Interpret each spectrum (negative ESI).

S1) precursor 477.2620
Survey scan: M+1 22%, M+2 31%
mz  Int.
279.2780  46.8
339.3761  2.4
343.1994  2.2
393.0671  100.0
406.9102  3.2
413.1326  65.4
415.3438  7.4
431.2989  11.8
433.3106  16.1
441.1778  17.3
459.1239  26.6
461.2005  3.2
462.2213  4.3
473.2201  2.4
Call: Tentative composition C24H42ClO7-. This ion alone may not settle the call. Some main peaks are unassigned, so the spectrum may be mixed. tR 5034 s. Collision energy 35.

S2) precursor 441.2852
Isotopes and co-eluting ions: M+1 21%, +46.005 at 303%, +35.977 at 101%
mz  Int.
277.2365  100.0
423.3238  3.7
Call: Tentative composition C24H41O7-. A better scan would help confirm this. tR 5036 s. Collision energy 35.

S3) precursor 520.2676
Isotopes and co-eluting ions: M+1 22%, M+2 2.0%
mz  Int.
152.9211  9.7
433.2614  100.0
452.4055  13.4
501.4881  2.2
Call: A weak lead: LPS 18:2, C24H44NO9P, [M-H]-. A better scan would help confirm this. tR 5038 s. Collision energy 35.

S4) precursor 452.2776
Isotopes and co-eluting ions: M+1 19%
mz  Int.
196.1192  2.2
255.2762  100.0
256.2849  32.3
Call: Tentative composition C21H43NO7P-. A better scan would help confirm this. tR 5041 s. Collision energy 35.

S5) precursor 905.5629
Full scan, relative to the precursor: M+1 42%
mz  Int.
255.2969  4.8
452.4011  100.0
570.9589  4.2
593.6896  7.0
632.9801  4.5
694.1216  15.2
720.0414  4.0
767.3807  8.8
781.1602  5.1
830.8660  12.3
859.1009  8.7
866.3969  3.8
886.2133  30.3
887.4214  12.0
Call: A weak lead: LPE 16:0, C21H44NO7P, [2M-H]-. This ion alone may not settle the call. tR 5046 s. Collision energy 35.

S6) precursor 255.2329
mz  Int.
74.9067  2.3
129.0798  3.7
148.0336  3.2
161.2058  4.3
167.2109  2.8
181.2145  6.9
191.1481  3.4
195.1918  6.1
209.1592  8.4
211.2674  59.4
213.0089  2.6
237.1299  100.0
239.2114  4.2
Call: Tentative composition C16H31O2-. Some main peaks are unassigned, so the spectrum may be mixed. tR 5055 s. Collision energy 35.

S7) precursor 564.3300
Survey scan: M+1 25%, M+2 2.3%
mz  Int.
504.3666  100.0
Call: The ion is C27H51NO9P-. A better scan would help confirm this. Some main peaks are unassigned, so the spectrum may be mixed. tR 5056 s. Collision energy 35.

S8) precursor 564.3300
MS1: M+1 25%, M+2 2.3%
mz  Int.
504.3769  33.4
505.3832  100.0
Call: The ion is C27H51NO9P-. A better scan would help confirm this. Some main peaks are unassigned, so the spectrum may be mixed. tR 5056 s. Collision energy 35.

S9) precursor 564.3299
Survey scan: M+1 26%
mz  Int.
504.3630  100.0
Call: The ion is C27H51NO9P-. A better scan would help confirm this. Some main peaks are unassigned, so the spectrum may be mixed. tR 5059 s. Collision energy 35.

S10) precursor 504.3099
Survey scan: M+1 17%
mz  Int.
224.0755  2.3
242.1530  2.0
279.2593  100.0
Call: Tentative composition C25H47NO7P-. This ion alone may not settle the call. tR 5060 s. Collision energy 35.

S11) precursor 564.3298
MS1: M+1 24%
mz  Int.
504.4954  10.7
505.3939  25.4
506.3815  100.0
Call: The ion is C27H51NO9P-. A better scan would help confirm this. Some main peaks are unassigned, so the spectrum may be mixed. tR 5062 s. Collision energy 35.

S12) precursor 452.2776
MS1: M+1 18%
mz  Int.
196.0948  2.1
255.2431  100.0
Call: Tentative composition C21H43NO7P-. A better scan would help confirm this. tR 5064 s. Collision energy 35.

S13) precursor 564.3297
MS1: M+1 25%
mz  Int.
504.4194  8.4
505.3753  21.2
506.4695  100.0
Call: The ion is C27H51NO9P-. A better scan would help confirm this. Some main peaks are unassigned, so the spectrum may be mixed. tR 5064 s. Collision energy 35.

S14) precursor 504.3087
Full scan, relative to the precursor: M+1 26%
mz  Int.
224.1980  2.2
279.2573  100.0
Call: Tentative composition C25H47NO7P-. This ion alone may not settle the call. tR 5064 s. Collision energy 35.

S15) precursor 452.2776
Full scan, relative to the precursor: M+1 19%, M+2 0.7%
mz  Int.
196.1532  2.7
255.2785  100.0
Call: Tentative composition C21H43NO7P-. A better scan would help confirm this. tR 5066 s. Collision energy 35.

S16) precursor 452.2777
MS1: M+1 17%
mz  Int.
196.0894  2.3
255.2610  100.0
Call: Tentative composition C21H43NO7P-. A better scan would help confirm this. tR 5068 s. Collision energy 35.

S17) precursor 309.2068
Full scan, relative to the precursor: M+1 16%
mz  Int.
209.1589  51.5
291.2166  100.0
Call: Tentative composition C18H29O4-. Some main peaks are unassigned, so the spectrum may be mixed. tR 5070 s. Collision energy 35.

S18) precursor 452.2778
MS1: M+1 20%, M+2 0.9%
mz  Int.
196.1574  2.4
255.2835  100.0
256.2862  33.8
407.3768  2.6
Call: Tentative composition C21H43NO7P-. A better scan would help confirm this. tR 5071 s. Collision energy 35.

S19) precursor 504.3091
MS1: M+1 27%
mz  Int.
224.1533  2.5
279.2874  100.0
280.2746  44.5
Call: The ion is C25H47NO7P-. A better scan would help confirm this. tR 5079 s. Collision energy 35.

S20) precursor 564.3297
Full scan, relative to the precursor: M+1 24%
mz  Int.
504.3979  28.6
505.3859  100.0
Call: Tentative composition C27H51NO9P-. This ion alone may not settle the call. Some main peaks are unassigned, so the spectrum may be mixed. tR 5092 s. Collision energy 35.

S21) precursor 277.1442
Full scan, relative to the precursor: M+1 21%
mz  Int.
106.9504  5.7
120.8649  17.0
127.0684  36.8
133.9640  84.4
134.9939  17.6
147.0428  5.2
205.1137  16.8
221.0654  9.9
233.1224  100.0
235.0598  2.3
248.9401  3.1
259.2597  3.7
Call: Tentative composition C16H21O4-. Some main peaks are unassigned, so the spectrum may be mixed. tR 5110 s. Collision energy 35.

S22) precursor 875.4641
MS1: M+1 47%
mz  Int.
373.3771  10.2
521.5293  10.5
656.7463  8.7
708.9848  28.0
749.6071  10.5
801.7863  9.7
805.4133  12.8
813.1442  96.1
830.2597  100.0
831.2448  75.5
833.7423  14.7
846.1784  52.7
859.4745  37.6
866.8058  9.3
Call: The ion is C43H71O18-. A better scan would help confirm this. Some main peaks are unassigned, so the spectrum may be mixed. tR 5115 s. Collision energy 35.

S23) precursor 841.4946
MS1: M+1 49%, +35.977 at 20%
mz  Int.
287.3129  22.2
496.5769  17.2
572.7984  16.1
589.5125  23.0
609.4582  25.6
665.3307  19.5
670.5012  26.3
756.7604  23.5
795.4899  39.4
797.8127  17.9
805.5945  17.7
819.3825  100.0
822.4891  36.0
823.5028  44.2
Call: Tentative composition C44H73O15-. Some main peaks are unassigned, so the spectrum may be mixed. tR 5117 s. Collision energy 35.

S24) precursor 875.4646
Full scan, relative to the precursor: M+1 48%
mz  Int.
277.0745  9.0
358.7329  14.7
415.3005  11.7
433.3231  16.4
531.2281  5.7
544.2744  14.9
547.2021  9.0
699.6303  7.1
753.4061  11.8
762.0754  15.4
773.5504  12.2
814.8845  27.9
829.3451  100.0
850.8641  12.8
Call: Tentative composition C43H71O18-. Some main peaks are unassigned, so the spectrum may be mixed. tR 5148 s. Collision energy 35.

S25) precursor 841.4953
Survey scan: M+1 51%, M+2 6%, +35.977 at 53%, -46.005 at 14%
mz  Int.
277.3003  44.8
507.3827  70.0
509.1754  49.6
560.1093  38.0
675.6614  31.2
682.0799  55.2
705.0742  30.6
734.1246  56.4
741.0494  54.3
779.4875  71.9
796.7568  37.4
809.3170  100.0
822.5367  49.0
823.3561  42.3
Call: Tentative composition C44H73O15-. Some main peaks are unassigned, so the spectrum may be mixed. tR 5158 s. Collision energy 35.

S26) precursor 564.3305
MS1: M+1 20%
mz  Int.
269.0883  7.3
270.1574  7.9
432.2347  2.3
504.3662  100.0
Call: Tentative composition C27H51NO9P-. A better scan would help confirm this. Some main peaks are unassigned, so the spectrum may be mixed. tR 5166 s. Collision energy 35.

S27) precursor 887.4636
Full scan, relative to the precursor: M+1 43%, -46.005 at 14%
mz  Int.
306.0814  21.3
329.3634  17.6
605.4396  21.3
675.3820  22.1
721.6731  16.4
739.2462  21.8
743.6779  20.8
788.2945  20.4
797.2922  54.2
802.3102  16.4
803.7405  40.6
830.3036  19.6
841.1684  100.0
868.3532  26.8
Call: Tentative composition C44H71O18-. Some main peaks are unassigned, so the spectrum may be mixed. tR 5184 s. Collision energy 35.

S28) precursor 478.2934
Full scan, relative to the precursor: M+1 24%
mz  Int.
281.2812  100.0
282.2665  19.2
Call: The ion is C23H45NO7P-. A better scan would help confirm this. tR 5187 s. Collision energy 35.

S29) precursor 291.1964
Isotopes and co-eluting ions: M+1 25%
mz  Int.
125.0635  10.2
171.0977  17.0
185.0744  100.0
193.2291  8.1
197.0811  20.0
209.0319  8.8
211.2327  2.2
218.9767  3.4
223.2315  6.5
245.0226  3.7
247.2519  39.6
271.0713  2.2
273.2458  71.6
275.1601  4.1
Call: The ion is C18H27O3-. A better scan would help confirm this. Some main peaks are unassigned, so the spectrum may be mixed. tR 5195 s. Collision energy 35.

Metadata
Listed for the study as a whole: Petroselinum crispum, blank sample
Instrument: LTQ-FT (Thermo Fisher Scientific)
Sample metadata: organism: Petroselinum crispum; cultivar: Paramount; tissue: shoot; treatment: cultivation shelf grown
Title: LC-MS analysis of parsley
